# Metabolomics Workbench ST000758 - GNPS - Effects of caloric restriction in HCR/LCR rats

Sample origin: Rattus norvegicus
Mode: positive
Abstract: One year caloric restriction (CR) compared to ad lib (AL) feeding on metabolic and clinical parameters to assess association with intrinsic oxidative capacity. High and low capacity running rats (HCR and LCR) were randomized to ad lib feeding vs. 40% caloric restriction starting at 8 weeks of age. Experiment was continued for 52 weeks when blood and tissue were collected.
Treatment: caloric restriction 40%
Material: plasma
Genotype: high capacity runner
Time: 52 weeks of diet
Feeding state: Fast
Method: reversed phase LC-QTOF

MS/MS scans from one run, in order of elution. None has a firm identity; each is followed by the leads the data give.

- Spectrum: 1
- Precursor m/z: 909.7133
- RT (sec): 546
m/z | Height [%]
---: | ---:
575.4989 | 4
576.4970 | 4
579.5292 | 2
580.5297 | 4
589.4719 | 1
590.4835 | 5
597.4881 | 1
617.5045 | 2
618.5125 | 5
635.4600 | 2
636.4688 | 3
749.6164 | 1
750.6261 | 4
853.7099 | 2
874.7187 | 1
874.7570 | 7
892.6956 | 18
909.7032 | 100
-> Ion formula C55H98NaO8+; adduct and structure open. This ion alone may not settle the call.

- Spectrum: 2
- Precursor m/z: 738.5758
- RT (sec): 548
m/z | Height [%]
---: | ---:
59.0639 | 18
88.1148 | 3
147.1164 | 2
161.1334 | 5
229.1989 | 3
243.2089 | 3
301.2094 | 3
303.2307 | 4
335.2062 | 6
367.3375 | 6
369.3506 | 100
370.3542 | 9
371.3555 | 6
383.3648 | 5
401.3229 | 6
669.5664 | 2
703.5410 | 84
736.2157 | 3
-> Mass differences fit H2O + NH3 to 703.5410. Small ions: 161.1334 C12H17+. No formula scored well. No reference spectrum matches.

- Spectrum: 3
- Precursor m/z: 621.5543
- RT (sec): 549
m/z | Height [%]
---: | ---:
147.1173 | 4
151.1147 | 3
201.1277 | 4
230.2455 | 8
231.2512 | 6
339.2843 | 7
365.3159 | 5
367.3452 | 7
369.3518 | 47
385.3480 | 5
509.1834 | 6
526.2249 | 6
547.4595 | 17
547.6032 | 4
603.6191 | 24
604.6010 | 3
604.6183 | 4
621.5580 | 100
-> Small ions: 147.1173 C11H15+. No formula scored well. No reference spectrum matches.

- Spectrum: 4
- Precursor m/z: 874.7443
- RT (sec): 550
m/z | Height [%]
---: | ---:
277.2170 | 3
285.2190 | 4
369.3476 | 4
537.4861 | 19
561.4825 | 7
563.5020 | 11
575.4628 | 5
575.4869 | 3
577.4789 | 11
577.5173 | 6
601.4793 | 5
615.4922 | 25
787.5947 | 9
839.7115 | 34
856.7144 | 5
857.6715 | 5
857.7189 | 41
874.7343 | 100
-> Mass differences fit NH3 to 857.7189, H2O + NH3 to 839.7115. No formula scored well. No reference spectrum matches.

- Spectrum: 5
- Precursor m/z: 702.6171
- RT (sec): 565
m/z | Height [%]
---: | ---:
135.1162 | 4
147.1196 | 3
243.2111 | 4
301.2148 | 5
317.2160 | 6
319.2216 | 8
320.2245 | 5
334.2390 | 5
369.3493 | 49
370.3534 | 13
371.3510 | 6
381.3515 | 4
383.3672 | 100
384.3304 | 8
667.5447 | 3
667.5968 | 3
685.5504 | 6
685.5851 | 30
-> Likely SE 28:2/20:4, CCCCCC=CCC=CCC=CCC=CCCCC(=O)OC1CCC2(C)C(=CCC3C2CCC2(C)C(C(C)C=CC(C)C(C)C)CCC32)C1 or a close isomer (C48H76O2, [M+NH4]+). Likely class: Steroids and steroid derivatives.
Ranked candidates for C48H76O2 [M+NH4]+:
  SE 28:1/20:5, CCC=CCC=CCC=CCC=CCC=CCCCC(=O)OC1CCC2(C)C(=CCC3C2CCC2(C)C(C(C)CCC(C)C(C)C)CCC32)C1, p=15%
  SE 28:2/20:4, CCCCCC=CCC=CCC=CCC=CCCCC(=O)OC1CCC2(C)C(=CCC3C2CCC2(C)C(C(C)C=CC(C)C(C)C)CCC32)C1, p=13%
  CCC=CCC=CCC=CCC=CCC=CCCC(=O)OC1CCC2(C)C(=CCC3C2CCC2(C)C(C(C)CCC(CC)C(C)C)CCC32)C1, p=13%
  CCC=CCC=CCC=CCC=CCCCCCC(=O)OC1CCC2(C)C(=CCC3C2CCC2(C)C(C(C)C=CC(CC)C(C)C)CCC32)C1, p=8%
  something else, p=51%
Annotated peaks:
  135.1162 = C10H15+
  301.2148 = C20H29O2+
  369.3493 = C27H45+
  383.3672 = C28H47+

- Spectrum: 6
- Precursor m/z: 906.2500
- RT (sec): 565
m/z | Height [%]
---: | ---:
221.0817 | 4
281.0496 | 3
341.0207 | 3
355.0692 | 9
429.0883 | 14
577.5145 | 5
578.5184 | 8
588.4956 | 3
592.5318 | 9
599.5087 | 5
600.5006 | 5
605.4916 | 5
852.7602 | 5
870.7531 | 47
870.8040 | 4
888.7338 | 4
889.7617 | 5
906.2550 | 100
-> Reads as siloxane background ion. A better scan would help confirm this.

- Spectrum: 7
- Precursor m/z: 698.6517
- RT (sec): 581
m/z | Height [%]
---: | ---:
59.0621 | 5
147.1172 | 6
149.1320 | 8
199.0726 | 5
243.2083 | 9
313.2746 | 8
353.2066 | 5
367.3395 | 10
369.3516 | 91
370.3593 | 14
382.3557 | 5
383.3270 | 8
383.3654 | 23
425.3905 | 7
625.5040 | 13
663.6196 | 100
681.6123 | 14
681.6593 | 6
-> Mass differences fit H2O + NH3 to 663.6196. Small ions: 147.1172 C11H15+. No formula scored well. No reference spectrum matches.

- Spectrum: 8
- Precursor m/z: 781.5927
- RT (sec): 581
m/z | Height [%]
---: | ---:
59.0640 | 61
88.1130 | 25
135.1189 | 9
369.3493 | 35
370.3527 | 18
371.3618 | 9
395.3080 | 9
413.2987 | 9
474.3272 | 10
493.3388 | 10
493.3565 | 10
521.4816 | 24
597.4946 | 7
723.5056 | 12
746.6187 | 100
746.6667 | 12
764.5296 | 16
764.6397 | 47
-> Small ions: 88.1130 C5H14N+. No formula scored well. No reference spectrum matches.

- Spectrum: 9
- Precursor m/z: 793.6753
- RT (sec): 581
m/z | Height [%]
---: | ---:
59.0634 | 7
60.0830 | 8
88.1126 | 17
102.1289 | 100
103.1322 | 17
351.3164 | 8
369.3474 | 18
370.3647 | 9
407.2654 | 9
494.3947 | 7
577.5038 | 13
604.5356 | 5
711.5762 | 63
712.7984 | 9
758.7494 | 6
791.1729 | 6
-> Small ions: 102.1289 C6H16N+, 88.1126 C5H14N+. No formula scored well. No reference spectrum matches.

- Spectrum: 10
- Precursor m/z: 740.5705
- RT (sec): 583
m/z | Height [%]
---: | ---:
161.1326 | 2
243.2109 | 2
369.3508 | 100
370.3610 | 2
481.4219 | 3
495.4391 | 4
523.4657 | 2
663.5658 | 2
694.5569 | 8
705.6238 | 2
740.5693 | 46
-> Candidate ion formulas, none certain: C42H78NO9+ (92% of fragment height). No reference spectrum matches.

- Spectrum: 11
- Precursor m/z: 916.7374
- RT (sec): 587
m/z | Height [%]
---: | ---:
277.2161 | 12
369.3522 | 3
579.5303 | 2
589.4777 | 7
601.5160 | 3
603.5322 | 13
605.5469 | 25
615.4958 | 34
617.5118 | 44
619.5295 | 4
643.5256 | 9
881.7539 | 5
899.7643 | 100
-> Ion formula C59H98NO6+; adduct and structure open.
Annotated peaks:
  277.2161 = C18H29O2+
  603.5322 = C39H71O4+
  605.5469 = C39H73O4+
  615.4958 = C39H67O5+
  617.5118 = C39H69O5+
  643.5256 = C41H71O5+

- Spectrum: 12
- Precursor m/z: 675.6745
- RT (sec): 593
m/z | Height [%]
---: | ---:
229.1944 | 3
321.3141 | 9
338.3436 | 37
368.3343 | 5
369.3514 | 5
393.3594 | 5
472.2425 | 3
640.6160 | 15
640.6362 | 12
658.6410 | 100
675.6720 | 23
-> Candidate ion formulas, none certain: C44H87N2O2+ (79% of fragment height). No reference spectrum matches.

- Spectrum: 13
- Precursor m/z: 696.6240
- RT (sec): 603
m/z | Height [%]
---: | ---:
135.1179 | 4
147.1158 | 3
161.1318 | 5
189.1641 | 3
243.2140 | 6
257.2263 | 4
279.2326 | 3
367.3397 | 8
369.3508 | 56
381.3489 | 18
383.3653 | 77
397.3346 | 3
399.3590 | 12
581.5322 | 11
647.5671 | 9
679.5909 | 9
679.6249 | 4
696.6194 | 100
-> Candidate ion formulas, none certain: C46H82NO3+ (84% of fragment height). Top candidate: [M+NH4]+ of C46H78O3. Assuming C46H82NO3+: main product ions: 581.5322 C40H69O2+, 383.3653 C28H47+, 381.3489 C28H45+, 369.3508 C27H45+, 367.3397 C27H43+, 257.2263 C19H29+, 161.1318 C12H17+, 147.1158 C11H15+, 135.1179 C10H15+. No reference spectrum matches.

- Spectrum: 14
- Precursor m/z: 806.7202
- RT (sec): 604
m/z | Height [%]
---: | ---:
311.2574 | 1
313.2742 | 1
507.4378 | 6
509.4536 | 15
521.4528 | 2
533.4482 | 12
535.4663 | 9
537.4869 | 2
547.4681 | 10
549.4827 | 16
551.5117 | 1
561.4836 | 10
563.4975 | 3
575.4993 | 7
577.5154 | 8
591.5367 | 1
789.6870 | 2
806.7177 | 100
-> Ion formula C50H96NO6+; adduct and structure open.
Annotated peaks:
  311.2574 = C19H35O3+
  313.2742 = C19H37O3+
  507.4378 = C32H59O4+
  509.4536 = C32H61O4+
  521.4528 = C33H61O4+
  537.4869 = C34H65O4+
  547.4681 = C35H63O4+
  575.4993 = C37H67O4+
  577.5154 = C37H69O4+
  591.5367 = C38H71O4+
  806.7177 = C50H96NO6+ (precursor)

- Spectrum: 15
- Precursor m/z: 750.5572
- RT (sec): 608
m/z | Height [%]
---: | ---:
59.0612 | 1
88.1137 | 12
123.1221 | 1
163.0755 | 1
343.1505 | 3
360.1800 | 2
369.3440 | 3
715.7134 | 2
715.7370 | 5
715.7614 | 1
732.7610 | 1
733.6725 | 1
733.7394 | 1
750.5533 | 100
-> Small ions: 88.1137 C5H14N+, 59.0612 C2H7N2+. No formula scored well. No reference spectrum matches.

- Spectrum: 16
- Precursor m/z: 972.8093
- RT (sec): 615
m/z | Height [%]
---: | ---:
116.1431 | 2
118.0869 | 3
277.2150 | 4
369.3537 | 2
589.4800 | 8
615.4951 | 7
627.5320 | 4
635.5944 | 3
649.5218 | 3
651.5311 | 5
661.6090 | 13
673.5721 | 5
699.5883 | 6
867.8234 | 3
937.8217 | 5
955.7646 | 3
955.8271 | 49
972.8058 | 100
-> Small ions: 118.0869 C5H12NO2+, 116.1431 C7H18N+. No formula scored well. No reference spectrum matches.

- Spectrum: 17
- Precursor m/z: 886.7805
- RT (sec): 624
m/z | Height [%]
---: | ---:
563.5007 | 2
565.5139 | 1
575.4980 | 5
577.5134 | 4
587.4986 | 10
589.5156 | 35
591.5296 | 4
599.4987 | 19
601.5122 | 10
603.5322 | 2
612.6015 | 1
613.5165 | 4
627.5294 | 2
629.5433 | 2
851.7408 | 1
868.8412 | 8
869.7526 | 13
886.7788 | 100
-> Ion formula C56H104NO6+; adduct and structure open.

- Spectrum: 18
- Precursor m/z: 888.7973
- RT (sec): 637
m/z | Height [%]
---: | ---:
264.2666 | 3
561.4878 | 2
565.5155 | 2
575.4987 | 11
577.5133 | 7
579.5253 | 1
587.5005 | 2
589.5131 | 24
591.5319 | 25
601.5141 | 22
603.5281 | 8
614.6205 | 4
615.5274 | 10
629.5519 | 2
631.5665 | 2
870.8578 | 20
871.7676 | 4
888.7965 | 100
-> Ion formula C56H106NO6+; adduct and structure open.

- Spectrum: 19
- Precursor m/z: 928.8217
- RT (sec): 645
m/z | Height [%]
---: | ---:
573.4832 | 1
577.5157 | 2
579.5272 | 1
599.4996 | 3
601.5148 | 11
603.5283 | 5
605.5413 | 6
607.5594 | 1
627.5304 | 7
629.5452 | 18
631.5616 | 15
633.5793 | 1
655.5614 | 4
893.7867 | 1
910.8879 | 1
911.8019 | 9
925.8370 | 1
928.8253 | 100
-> Ion formula C59H110NO6+; adduct and structure open.
Annotated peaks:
  577.5157 = C37H69O4+
  599.4996 = C39H67O4+
  601.5148 = C39H69O4+
  627.5304 = C41H71O4+
  631.5616 = C41H75O4+
  633.5793 = C41H77O4+
  655.5614 = C43H75O4+
  911.8019 = C59H107O6+ (NH3 lost)
  928.8253 = C59H110NO6+ (precursor)

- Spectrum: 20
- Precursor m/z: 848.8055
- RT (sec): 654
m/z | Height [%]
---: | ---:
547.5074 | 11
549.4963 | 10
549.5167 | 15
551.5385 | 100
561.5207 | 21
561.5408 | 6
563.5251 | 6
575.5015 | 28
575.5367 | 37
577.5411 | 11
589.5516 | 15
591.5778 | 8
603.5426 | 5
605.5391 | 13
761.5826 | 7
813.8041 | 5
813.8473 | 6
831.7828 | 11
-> Ion C54H106NO5+, likely [M+NH4]+ of C54H102O5; structure open.
Annotated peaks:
  547.5074 = C36H67O3+
  551.5385 = C36H71O3+
  561.5207 = C37H69O3+
  575.5367 = C38H71O3+
  589.5516 = C39H73O3+
  831.7828 = C54H103O5+ (NH3 lost)

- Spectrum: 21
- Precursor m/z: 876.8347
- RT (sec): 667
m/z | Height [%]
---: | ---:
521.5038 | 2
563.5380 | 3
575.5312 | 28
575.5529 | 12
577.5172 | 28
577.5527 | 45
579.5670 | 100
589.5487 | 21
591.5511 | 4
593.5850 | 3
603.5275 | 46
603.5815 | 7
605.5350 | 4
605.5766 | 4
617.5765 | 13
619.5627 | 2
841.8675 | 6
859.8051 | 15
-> No formula scored well. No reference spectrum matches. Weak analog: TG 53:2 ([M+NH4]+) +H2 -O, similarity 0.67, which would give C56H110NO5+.

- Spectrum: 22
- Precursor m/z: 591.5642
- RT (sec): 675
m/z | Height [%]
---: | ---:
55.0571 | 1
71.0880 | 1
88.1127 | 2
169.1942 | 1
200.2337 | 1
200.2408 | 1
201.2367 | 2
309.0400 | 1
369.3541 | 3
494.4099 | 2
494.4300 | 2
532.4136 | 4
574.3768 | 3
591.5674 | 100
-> Small ions: 169.1942 C12H25+, 88.1127 C5H14N+. No formula scored well. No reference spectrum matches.

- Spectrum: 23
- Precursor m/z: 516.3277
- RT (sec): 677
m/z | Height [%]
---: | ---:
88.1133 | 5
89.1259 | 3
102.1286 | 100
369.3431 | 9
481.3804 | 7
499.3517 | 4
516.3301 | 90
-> Small ions: 102.1286 C6H16N+, 88.1133 C5H14N+. No formula scored well. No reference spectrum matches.

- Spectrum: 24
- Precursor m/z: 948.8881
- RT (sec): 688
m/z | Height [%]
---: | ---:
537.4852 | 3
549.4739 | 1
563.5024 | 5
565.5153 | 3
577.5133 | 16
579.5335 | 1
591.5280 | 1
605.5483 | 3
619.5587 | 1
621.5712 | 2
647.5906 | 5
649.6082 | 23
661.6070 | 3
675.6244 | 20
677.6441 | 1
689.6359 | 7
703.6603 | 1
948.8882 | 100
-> Ion formula C60H118NO6+; adduct and structure open.
Annotated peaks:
  537.4852 = C34H65O4+
  563.5024 = C36H67O4+
  565.5153 = C36H69O4+
  579.5335 = C37H71O4+
  605.5483 = C39H73O4+
  675.6244 = C44H83O4+
  677.6441 = C44H85O4+
  703.6603 = C46H87O4+
  948.8882 = C60H118NO6+ (precursor)

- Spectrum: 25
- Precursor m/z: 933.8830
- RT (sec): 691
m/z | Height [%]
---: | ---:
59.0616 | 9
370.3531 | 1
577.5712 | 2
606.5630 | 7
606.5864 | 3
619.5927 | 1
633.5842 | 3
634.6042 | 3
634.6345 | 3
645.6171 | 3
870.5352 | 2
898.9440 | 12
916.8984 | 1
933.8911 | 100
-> Tentative composition C59H117N2O5+. This ion alone may not settle the call.
Annotated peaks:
  59.0616 = C2H7N2+
  577.5712 = C37H73N2O2+
  606.5864 = C39H76NO3+
  633.5842 = C41H77O4+
  933.8911 = C59H117N2O5+ (precursor)
